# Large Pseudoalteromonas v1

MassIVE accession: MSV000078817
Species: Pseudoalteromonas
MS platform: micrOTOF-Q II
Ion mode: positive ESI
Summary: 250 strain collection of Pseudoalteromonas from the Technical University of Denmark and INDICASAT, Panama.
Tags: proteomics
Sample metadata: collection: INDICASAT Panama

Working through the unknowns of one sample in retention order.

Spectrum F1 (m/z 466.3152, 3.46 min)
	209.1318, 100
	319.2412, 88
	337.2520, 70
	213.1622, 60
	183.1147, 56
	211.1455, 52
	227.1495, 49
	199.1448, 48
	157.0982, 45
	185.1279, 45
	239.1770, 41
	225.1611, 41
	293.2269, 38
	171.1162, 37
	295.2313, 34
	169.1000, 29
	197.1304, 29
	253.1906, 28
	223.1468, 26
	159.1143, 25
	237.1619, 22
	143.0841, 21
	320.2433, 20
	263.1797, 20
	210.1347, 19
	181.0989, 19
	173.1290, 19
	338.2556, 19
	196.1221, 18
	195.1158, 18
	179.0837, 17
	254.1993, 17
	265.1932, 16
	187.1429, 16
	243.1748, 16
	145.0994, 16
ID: The ion is C26H44NO6+. Some main peaks are unassigned, so the spectrum may be mixed.

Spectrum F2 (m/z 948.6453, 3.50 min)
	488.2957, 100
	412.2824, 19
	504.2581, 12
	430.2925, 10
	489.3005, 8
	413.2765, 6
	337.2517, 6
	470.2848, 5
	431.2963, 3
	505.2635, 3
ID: Tentative composition C52H90N3O12+. This ion alone may not settle the call. (p = 0.84)

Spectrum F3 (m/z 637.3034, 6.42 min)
	337.0224, 100
	393.0845, 49 (C15H23O8P2+)
	525.1765, 16 (C25H35O8P2+ (C8H16 lost))
	469.1136, 10 (C21H27O8P2+ (C12H24 lost))
	338.0240, 9
	581.2371, 8 (C29H43O8P2+ (C4H8 lost))
	394.0870, 7
	239.0441, 6 (C4H17O7P2+)
	526.1793, 5
	147.1144, 4
	260.9893, 3
	470.1219, 3
ID: Ion C33H51O8P2+, likely [M+H]+ of C33H50O8P2; structure open. (p = 0.79).
Ranked candidates for C33H50O8P2 [M+H]+: CC(C)(C)c1ccc(OP2(=O)OCC3(CO2)COP(=O)(Oc2ccc(C(C)(C)C)cc2C(C)(C)C)OC3)c(C(C)(C)C)c1 (48%) | none of these (52%)

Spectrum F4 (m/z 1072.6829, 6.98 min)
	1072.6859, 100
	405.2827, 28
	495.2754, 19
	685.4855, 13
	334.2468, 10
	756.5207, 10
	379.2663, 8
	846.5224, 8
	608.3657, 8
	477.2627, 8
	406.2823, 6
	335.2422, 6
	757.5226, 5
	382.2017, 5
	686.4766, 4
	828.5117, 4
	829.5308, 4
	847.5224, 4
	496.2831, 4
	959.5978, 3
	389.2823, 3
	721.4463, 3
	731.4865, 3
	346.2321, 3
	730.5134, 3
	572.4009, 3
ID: Tentatively CC(C)CCCCCCCCCCC1CC(O)=NC(CCC(=O)O)C(O)=NC(CC(C)C)C(O)=NC(CC(C)C)C(O)=NC(CC(C)C)C(O)=NC(CC(=O)O)C(O)=NC(CC(C)C)C(O)=NC(C(C)C)C(=O)O1 or a related isomer (C54H95N7O13, [M+Na]+). Likely class: Peptidomimetics. (p = 0.51)

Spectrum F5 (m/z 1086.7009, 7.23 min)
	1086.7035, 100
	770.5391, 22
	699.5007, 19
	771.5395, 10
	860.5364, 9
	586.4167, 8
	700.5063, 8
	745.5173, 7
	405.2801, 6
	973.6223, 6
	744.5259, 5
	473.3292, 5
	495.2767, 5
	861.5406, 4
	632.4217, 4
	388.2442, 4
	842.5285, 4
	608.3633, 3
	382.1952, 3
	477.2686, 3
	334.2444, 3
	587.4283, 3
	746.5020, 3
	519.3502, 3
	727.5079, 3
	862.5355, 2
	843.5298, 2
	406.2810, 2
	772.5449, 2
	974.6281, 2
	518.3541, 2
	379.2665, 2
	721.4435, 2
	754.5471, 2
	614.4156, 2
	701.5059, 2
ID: Ion C55H97N7NaO13+, likely [M+Na]+ of C55H97N7O13; structure open. Likely class: Peptidomimetics. (p = 0.86)

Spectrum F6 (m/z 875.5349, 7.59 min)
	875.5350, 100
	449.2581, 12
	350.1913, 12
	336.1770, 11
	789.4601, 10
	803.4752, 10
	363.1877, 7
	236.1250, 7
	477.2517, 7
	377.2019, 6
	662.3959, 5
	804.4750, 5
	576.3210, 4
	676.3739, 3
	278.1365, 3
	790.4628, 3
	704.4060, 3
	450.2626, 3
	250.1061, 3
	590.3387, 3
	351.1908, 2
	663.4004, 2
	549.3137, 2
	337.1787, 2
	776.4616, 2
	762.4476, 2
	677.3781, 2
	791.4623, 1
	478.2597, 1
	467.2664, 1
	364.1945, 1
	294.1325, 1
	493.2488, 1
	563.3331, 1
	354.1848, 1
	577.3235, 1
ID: Tentative composition C44H76N4NaO12+. (p = 0.64)
